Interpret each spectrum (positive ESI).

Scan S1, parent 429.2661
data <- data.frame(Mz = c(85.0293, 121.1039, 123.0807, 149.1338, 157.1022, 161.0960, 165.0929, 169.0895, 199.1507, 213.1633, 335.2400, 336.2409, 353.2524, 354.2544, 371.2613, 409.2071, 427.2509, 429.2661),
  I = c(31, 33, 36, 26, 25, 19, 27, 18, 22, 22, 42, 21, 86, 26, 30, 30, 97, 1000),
  ann = c("C4H5O2+", NA, NA, "C11H17+", "C12H13+", "C11H13O+", NA, NA, NA, NA, "C24H31O+", NA, NA, NA, "C24H35O3+", NA, NA, "precursor"))
Assignment: Composition C24H38NaO5+; not identified further. Class: Steroids and steroid derivatives. This ion alone may not settle the call. Estimated probability 0.93. Retention 305 s.

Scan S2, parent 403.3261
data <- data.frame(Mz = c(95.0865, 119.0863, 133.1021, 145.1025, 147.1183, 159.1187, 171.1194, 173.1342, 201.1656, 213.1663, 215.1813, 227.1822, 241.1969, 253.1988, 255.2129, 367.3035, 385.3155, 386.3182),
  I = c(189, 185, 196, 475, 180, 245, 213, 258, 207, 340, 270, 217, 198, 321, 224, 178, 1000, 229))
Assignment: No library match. Formula candidates: C23H47O3S+ 0.20. Neutral losses: H2O to 385.3155, 2 H2O to 367.3035. Fragments with one fitting formula: 95.0865 C7H11+. Retention 313 s.

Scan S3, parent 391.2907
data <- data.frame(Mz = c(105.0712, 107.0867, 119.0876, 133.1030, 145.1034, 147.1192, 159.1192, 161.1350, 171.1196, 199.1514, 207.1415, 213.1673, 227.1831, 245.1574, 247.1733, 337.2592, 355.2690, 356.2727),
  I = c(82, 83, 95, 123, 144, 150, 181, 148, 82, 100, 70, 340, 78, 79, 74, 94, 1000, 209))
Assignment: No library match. No confident formula. Neutral losses: 2 H2O to 355.2690. Fragments with one fitting formula: 107.0867 C8H11+. Retention 317 s.

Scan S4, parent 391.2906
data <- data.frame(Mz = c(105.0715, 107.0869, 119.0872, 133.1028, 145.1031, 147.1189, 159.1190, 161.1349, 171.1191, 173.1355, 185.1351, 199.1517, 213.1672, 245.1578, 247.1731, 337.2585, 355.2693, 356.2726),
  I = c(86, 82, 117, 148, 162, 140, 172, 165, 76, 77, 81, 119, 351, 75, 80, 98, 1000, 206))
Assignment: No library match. Formula candidates: C21H43O4S+ 0.09. Neutral losses: 2 H2O to 355.2693. Fragments with one fitting formula: 107.0869 C8H11+. Retention 318 s.

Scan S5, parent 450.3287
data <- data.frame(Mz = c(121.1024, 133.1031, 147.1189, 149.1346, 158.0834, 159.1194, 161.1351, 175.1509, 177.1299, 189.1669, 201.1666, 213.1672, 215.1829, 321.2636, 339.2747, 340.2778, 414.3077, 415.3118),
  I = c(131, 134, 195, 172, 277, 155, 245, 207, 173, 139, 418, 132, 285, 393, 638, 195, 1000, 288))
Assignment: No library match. No confident formula. Neutral losses: 2 H2O to 414.3077. Fragments with one fitting formula: 121.1024 C9H13+. Retention 322 s.

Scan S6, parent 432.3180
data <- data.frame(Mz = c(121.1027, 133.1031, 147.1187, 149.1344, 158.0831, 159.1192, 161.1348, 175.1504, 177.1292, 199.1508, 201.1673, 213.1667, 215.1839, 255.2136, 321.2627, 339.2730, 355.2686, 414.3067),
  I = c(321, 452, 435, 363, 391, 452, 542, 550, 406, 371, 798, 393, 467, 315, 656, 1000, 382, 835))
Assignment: Best ion formula, uncertain: C27H43O4+. The selected precursor is its M+1 isotope peak. Retention 323 s.

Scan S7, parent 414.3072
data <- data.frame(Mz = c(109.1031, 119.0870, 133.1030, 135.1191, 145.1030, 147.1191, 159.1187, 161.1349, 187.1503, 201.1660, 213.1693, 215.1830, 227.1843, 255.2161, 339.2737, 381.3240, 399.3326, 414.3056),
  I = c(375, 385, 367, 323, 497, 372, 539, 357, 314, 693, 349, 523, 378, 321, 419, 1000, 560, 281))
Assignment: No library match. No confident formula. Neutral losses: C2H5NO2 to 339.2737. Retention 323 s.

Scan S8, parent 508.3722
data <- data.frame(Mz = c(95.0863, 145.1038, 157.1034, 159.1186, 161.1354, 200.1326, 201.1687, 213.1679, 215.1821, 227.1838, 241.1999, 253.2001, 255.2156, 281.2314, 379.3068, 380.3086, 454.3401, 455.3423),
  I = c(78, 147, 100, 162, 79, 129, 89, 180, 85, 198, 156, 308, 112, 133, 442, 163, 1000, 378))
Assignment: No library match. No confident formula. Neutral losses: 3 H2O to 454.3401. Fragments with one fitting formula: 95.0863 C7H11+. Retention 329 s.

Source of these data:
Sample origin: Homo sapiens
Mass spectrometer: maXis
Study design: Untargeted LC-MS/MS of human fecal swab extracts to test swab collection and wash extraction for a feeding study. Samples are fecal swabs, run with extraction blanks and standard mixes.
Method: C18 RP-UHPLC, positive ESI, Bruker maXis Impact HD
Material: feces (swab extract)
Extract: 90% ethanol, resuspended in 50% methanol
Title: feeding study
